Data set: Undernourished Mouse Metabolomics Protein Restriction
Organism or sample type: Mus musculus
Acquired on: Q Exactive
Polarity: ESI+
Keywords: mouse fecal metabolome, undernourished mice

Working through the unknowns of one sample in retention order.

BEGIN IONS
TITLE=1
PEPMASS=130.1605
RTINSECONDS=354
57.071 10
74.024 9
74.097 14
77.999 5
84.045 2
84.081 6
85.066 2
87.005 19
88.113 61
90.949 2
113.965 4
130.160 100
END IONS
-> Ion formula probably C8H20N+. A better scan would help confirm this.
Annotated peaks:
- 130.160 = C8H20N+ (precursor)
- 88.113 = C5H14N+ (C3H6 lost)
- 74.097 = C4H12N+ (C4H8 lost)
- 57.071 = C4H9+ (C4H11N lost)

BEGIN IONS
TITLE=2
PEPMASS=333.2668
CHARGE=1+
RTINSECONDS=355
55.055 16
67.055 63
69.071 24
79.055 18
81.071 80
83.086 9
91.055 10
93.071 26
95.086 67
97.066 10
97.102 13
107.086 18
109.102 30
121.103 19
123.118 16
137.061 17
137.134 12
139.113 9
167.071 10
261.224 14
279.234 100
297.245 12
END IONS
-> Ion formula probably C18H37O5+. This ion alone may not settle the call.
Annotated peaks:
- 297.245 = C18H33O3+ (2 H2O lost)
- 279.234 = C18H31O2+ (3 H2O lost)
- 261.224 = C18H29O+ (H8O4 lost)
- 139.113 = C9H15O+ (C9H22O4 lost)
- 137.134 = C10H17+ (C8H20O5 lost)
- 137.061 = C8H9O2+ (C10H28O3 lost)
- 123.118 = C9H15+
- 121.103 = C9H13+
- 109.102 = C8H13+
- 107.086 = C8H11+
- 97.102 = C7H13+
- 97.066 = C6H9O+
- 95.086 = C7H11+
- 93.071 = C7H9+
- 91.055 = C7H7+
- 83.086 = C6H11+
- 81.071 = C6H9+
- 79.055 = C6H7+
- 69.071 = C5H9+
- 67.055 = C5H7+
- 55.055 = C4H7+

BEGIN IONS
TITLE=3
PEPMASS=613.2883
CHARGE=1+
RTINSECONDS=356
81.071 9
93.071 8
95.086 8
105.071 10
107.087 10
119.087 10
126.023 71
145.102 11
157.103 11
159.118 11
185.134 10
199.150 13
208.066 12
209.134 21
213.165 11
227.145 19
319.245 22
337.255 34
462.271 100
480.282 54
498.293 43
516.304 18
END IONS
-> [M+NH4]+ of C26H45NO10S2; a weak lead is 3-Sulfocholyltaurine, CC(CCC(=O)NCCS(=O)(=O)O)C1CCC2C3C(O)CC4CC(OS(=O)(=O)O)CCC4(C)C3CC(O)C12C or something close to it.
Ranked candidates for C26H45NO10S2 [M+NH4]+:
- 0.26 3-Sulfocholyltaurine, CC(CCC(=O)NCCS(=O)(=O)O)C1CCC2C3C(O)CC4CC(OS(=O)(=O)O)CCC4(C)C3CC(O)C12C
- 0.16 CC(CCC(=O)NCCS(=O)(=O)O)C1CCC2C3C(OS(=O)(=O)O)CC4CC(O)CCC4(C)C3CC(O)C12C
- 0.58 none of these
Annotated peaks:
- 498.293 = C23H48NO6S2+ (C3HNO4 lost)
- 157.103 = C12H13+
- 145.102 = C11H13+
- 126.023 = C2H8NO3S+
- 119.087 = C9H11+
- 107.087 = C8H11+
- 105.071 = C8H9+
- 95.086 = C7H11+
- 93.071 = C7H9+
- 81.071 = C6H9+

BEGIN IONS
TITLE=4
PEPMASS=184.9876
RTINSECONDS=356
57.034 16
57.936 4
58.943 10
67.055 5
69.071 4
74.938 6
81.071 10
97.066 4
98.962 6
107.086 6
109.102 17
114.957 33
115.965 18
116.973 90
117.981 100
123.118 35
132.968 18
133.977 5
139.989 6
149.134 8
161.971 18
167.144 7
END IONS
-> Likely inorganic or metal-containing ion. A better scan would help confirm this.

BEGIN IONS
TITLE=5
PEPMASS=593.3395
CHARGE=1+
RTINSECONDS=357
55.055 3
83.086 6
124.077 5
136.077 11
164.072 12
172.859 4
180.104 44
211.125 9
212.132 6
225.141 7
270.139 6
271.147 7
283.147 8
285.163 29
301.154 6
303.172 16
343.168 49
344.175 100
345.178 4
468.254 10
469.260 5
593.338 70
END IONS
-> Ion formula probably C33H45N4O6+. A better scan would help confirm this.
Annotated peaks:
- 593.338 = C33H45N4O6+ (precursor)
- 469.260 = C28H37O6+ (C5H8N4 lost)
- 344.175 = C22H22N3O+
- 285.163 = C22H21+
- 225.141 = C15H17N2+
- 211.125 = C14H15N2+
- 180.104 = C10H14NO2+
- 164.072 = C9H10NO2+
- 136.077 = C8H10NO+
- 124.077 = C7H10NO+
- 83.086 = C6H11+

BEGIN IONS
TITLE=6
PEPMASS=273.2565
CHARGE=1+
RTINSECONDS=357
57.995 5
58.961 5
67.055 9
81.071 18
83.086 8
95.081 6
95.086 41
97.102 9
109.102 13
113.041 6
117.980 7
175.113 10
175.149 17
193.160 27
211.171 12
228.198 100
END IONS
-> Ion formula probably C15H33N2O2+. A better scan would help confirm this.
Annotated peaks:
- 228.198 = C13H26NO2+ (C2H7N lost)
- 109.102 = C8H13+ (C7H20N2O2 lost)
- 97.102 = C7H13+ (C8H20N2O2 lost)
- 95.086 = C7H11+ (C8H22N2O2 lost)
- 83.086 = C6H11+ (C9H22N2O2 lost)
- 81.071 = C6H9+ (C9H24N2O2 lost)
- 67.055 = C5H7+

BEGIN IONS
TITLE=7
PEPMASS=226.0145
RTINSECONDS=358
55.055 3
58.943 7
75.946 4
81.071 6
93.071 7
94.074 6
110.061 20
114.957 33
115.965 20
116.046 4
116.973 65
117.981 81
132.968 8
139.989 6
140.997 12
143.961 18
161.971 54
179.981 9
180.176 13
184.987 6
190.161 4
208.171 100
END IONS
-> Likely inorganic or metal-containing ion.

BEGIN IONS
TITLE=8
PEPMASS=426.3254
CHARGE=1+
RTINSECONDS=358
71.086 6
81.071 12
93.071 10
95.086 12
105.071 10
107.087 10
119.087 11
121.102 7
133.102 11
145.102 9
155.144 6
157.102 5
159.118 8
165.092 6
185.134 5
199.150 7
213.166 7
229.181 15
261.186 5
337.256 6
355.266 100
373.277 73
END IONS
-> Tentatively cholic acid, CC(CCC(=O)O)C1CCC2C3C(O)CC4CC(O)CCC4(C)C3CC(O)C12C (C24H40O5, [M+NH4]+).
Ranked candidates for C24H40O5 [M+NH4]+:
- 0.56 cholic acid, CC(CCC(=O)O)C1CCC2C3C(O)CC4CC(O)CCC4(C)C3CC(O)C12C
- 0.07 Muricholic acid, CC(CCC(=O)O)C1CCC2C3C(O)C(O)C4CC(O)CCC4(C)C3CCC12C
- 0.37 none of these
Annotated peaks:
- 373.277 = C24H37O3+ (2 H2O + NH3 lost)
- 355.266 = C24H35O2+ (H9NO3 lost)
- 337.256 = C24H33O+ (H11NO4 lost)
- 229.181 = C13H25O3+ (C11H19NO2 lost)
- 213.166 = C16H21+
- 199.150 = C15H19+
- 185.134 = C14H17+
- 165.092 = C10H13O2+
- 159.118 = C12H15+
- 157.102 = C12H13+
- 155.144 = C10H19O+
- 145.102 = C11H13+
- 133.102 = C10H13+
- 121.102 = C9H13+
- 119.087 = C9H11+
- 107.087 = C8H11+
- 105.071 = C8H9+
- 95.086 = C7H11+
- 93.071 = C7H9+
- 81.071 = C6H9+
- 71.086 = C5H11+

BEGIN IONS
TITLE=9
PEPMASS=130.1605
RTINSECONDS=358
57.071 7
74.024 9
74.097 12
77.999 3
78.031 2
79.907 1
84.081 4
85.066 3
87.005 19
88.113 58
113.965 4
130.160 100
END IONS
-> Ion formula probably C8H20N+. A better scan would help confirm this.
Annotated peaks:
- 130.160 = C8H20N+ (precursor)
- 88.113 = C5H14N+ (C3H6 lost)
- 74.097 = C4H12N+ (C4H8 lost)
- 57.071 = C4H9+ (C4H11N lost)

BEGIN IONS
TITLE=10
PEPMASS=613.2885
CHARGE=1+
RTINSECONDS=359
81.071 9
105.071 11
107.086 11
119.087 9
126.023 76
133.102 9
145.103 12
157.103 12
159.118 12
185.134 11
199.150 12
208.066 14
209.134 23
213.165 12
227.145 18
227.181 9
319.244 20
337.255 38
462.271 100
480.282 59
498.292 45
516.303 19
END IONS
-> [M+NH4]+ of C26H45NO10S2; a weak lead is 3-Sulfocholyltaurine, CC(CCC(=O)NCCS(=O)(=O)O)C1CCC2C3C(O)CC4CC(OS(=O)(=O)O)CCC4(C)C3CC(O)C12C or something close to it. Likely class: Steroids and steroid derivatives.
Ranked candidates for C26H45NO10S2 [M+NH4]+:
- 0.26 3-Sulfocholyltaurine, CC(CCC(=O)NCCS(=O)(=O)O)C1CCC2C3C(O)CC4CC(OS(=O)(=O)O)CCC4(C)C3CC(O)C12C
- 0.16 CC(CCC(=O)NCCS(=O)(=O)O)C1CCC2C3C(OS(=O)(=O)O)CC4CC(O)CCC4(C)C3CC(O)C12C
- 0.58 none of these
Annotated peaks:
- 516.303 = C26H46NO7S+ (H3NO3S lost)
- 498.292 = C23H48NO6S2+ (C3HNO4 lost)
- 159.118 = C12H15+
- 133.102 = C10H13+
- 126.023 = C2H8NO3S+
- 119.087 = C9H11+
- 107.086 = C8H11+
- 105.071 = C8H9+
- 81.071 = C6H9+

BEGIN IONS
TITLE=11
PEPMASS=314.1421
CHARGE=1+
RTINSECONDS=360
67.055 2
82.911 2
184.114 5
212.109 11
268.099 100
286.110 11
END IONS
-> [M+H]+ of C18H19NO4; a weak lead is Coumarin 314, CCOC(=O)c1cc2cc3c4c(c2oc1=O)CCCN4CCC3 or something close to it. A better scan would help confirm this.
Ranked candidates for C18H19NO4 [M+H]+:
- 0.45 Coumarin 314, CCOC(=O)c1cc2cc3c4c(c2oc1=O)CCCN4CCC3
- 0.03 CCOC(=O)C1=Cc2cc3c4c(c2OC1)C(=O)CCN4CCC3
- 0.52 none of these
Annotated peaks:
- 286.110 = C16H16NO4+ (C2H4 lost)
- 268.099 = C16H14NO3+ (C2H6O lost)
- 212.109 = C14H14NO+ (C4H6O3 lost)
- 184.114 = C13H14N+ (C5H6O4 lost)

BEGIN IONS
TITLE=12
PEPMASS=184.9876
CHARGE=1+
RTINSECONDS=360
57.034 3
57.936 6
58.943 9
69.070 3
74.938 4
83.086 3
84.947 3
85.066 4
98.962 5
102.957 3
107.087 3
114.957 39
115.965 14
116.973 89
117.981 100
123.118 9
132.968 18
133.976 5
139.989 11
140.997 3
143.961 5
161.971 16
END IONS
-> Likely inorganic or metal-containing ion.

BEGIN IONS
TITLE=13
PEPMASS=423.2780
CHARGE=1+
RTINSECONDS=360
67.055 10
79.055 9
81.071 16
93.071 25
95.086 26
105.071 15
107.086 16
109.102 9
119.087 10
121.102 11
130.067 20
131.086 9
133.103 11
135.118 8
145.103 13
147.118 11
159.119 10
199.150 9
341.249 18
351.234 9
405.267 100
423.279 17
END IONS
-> Ion formula probably C24H39O6+. This ion alone may not settle the call.
Annotated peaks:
- 405.267 = C24H37O5+ (H2O lost)
- 351.234 = C24H31O2+ (H8O4 lost)
- 341.249 = C23H33O2+ (CH6O4 lost)
- 199.150 = C15H19+
- 147.118 = C11H15+
- 145.103 = C11H13+
- 135.118 = C10H15+
- 133.103 = C10H13+
- 131.086 = C10H11+
- 121.102 = C9H13+
- 119.087 = C9H11+
- 109.102 = C8H13+
- 107.086 = C8H11+
- 105.071 = C8H9+
- 95.086 = C7H11+
- 93.071 = C7H9+
- 81.071 = C6H9+
- 79.055 = C6H7+
- 67.055 = C5H7+

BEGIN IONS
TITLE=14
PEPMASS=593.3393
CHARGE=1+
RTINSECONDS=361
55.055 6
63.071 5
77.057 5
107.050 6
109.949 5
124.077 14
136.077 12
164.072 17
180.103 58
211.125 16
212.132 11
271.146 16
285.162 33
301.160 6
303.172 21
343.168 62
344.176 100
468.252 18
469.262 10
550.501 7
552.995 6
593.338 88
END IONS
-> Ion formula probably C33H45N4O6+. A better scan would help confirm this.
Annotated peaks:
- 593.338 = C33H45N4O6+ (precursor)
- 469.262 = C28H37O6+ (C5H8N4 lost)
- 344.176 = C22H22N3O+
- 301.160 = C22H21O+
- 211.125 = C14H15N2+
- 180.103 = C10H14NO2+
- 164.072 = C9H10NO2+
- 136.077 = C8H10NO+
- 124.077 = C7H10NO+
- 107.050 = C7H7O+
- 55.055 = C4H7+

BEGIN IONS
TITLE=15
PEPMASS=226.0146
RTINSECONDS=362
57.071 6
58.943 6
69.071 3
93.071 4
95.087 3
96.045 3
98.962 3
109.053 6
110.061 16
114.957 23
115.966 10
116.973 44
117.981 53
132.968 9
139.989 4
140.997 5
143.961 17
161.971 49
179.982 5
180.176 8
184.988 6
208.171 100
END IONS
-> Likely inorganic or metal-containing ion. A better scan would help confirm this.

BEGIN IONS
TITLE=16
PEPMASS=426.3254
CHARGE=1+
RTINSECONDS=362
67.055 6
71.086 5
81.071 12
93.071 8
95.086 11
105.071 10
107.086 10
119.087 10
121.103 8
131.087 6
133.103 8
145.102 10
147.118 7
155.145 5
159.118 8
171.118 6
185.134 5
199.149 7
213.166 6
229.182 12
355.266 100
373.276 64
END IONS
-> Tentatively Muricholic acid, CC(CCC(=O)O)C1CCC2C3C(O)C(O)C4CC(O)CCC4(C)C3CCC12C (C24H40O5, [M+NH4]+).
Ranked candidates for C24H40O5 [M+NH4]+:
- 0.70 Muricholic acid, CC(CCC(=O)O)C1CCC2C3C(O)C(O)C4CC(O)CCC4(C)C3CCC12C
- 0.05 CC(CCC(=O)O)C1CCC2C3C(O)CC4CC(O)CCC4(C)C3C(O)CC12C
- 0.25 none of these
Annotated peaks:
- 373.276 = C24H37O3+ (2 H2O + NH3 lost)
- 355.266 = C24H35O2+ (H9NO3 lost)
- 229.182 = C13H25O3+ (C11H19NO2 lost)
- 213.166 = C16H21+
- 199.149 = C15H19+
- 185.134 = C14H17+
- 171.118 = C13H15+
- 159.118 = C12H15+
- 155.145 = C10H19O+
- 147.118 = C11H15+
- 145.102 = C11H13+
- 133.103 = C10H13+
- 131.087 = C10H11+
- 121.103 = C9H13+
- 119.087 = C9H11+
- 107.086 = C8H11+
- 105.071 = C8H9+
- 95.086 = C7H11+
- 93.071 = C7H9+
- 81.071 = C6H9+
- 71.086 = C5H11+
- 67.055 = C5H7+

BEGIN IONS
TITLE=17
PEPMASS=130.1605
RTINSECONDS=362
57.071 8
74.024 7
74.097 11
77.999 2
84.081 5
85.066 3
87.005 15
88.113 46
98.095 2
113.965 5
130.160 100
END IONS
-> Ion formula probably C8H20N+. A better scan would help confirm this.
Annotated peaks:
- 130.160 = C8H20N+ (precursor)
- 88.113 = C5H14N+ (C3H6 lost)
- 74.097 = C4H12N+ (C4H8 lost)
- 57.071 = C4H9+ (C4H11N lost)

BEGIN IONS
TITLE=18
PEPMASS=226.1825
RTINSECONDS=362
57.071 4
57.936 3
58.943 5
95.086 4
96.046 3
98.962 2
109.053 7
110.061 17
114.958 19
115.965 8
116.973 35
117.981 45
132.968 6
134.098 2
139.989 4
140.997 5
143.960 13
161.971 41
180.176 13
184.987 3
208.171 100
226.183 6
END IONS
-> Ion formula probably C13H24NO2+. A better scan would help confirm this. Some main peaks are unassigned, so the spectrum may be mixed.

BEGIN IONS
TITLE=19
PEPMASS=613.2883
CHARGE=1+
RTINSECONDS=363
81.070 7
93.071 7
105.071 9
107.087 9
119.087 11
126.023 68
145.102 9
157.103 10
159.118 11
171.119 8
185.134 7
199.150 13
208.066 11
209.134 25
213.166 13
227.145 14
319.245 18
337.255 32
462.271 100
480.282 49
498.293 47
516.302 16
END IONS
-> [M+NH4]+ of C26H45NO10S2; a weak lead is 3-Sulfocholyltaurine, CC(CCC(=O)NCCS(=O)(=O)O)C1CCC2C3C(O)CC4CC(OS(=O)(=O)O)CCC4(C)C3CC(O)C12C or something close to it.
Ranked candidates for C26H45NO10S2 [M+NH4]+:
- 0.26 3-Sulfocholyltaurine, CC(CCC(=O)NCCS(=O)(=O)O)C1CCC2C3C(O)CC4CC(OS(=O)(=O)O)CCC4(C)C3CC(O)C12C
- 0.16 CC(CCC(=O)NCCS(=O)(=O)O)C1CCC2C3C(OS(=O)(=O)O)CC4CC(O)CCC4(C)C3CC(O)C12C
- 0.58 none of these
Annotated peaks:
- 516.302 = C26H46NO7S+ (H3NO3S lost)
- 498.293 = C23H48NO6S2+ (C3HNO4 lost)
- 185.134 = C14H17+
- 157.103 = C12H13+
- 145.102 = C11H13+
- 126.023 = C2H8NO3S+
- 119.087 = C9H11+
- 107.087 = C8H11+
- 105.071 = C8H9+
- 93.071 = C7H9+
- 81.070 = C6H9+

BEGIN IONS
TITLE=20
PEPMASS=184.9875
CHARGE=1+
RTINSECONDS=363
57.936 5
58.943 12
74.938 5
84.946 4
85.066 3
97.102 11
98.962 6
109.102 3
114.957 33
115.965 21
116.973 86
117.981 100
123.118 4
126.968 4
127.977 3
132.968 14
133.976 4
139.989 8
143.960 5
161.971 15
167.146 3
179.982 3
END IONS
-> Likely inorganic or metal-containing ion.

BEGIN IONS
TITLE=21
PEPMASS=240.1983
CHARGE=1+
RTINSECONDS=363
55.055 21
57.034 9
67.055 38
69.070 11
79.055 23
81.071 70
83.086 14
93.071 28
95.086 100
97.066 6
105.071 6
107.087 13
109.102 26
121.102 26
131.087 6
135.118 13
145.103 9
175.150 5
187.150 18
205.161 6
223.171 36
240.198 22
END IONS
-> Ion formula probably C14H26NO2+. A better scan would help confirm this.
Annotated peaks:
- 240.198 = C14H26NO2+ (precursor)
- 223.171 = C14H23O2+ (NH3 lost)
- 175.150 = C13H19+ (CH7NO2 lost)
- 145.103 = C11H13+ (C3H13NO2 lost)
- 135.118 = C10H15+ (C4H11NO2 lost)
- 131.087 = C10H11+ (C4H15NO2 lost)
- 121.102 = C9H13+ (C5H13NO2 lost)
- 109.102 = C8H13+ (C6H13NO2 lost)
- 107.087 = C8H11+ (C6H15NO2 lost)
- 105.071 = C8H9+ (C6H17NO2 lost)
- 97.066 = C6H9O+ (C8H17NO lost)
- 95.086 = C7H11+ (C7H15NO2 lost)
- 93.071 = C7H9+ (C7H17NO2 lost)
- 83.086 = C6H11+ (C8H15NO2 lost)
- 81.071 = C6H9+ (C8H17NO2 lost)
- 79.055 = C6H7+ (C8H19NO2 lost)
- 69.070 = C5H9+ (C9H17NO2 lost)
- 67.055 = C5H7+ (C9H19NO2 lost)
- 57.034 = C3H5O+ (C11H21NO lost)
- 55.055 = C4H7+ (C10H19NO2 lost)

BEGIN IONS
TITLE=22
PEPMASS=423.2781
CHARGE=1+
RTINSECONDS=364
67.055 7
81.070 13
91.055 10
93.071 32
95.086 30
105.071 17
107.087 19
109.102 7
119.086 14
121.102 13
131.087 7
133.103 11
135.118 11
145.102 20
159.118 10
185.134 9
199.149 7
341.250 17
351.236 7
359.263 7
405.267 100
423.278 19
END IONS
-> Ion formula probably C24H39O6+. This ion alone may not settle the call.
Annotated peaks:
- 423.278 = C24H39O6+ (precursor)
- 405.267 = C24H37O5+ (H2O lost)
- 351.236 = C24H31O2+ (H8O4 lost)
- 341.250 = C23H33O2+ (CH6O4 lost)
- 199.149 = C15H19+
- 185.134 = C14H17+
- 159.118 = C12H15+
- 145.102 = C11H13+
- 135.118 = C10H15+
- 133.103 = C10H13+
- 131.087 = C10H11+
- 121.102 = C9H13+
- 119.086 = C9H11+
- 109.102 = C8H13+
- 107.087 = C8H11+
- 105.071 = C8H9+
- 95.086 = C7H11+
- 93.071 = C7H9+
- 91.055 = C7H7+
- 81.070 = C6H9+
- 67.055 = C5H7+
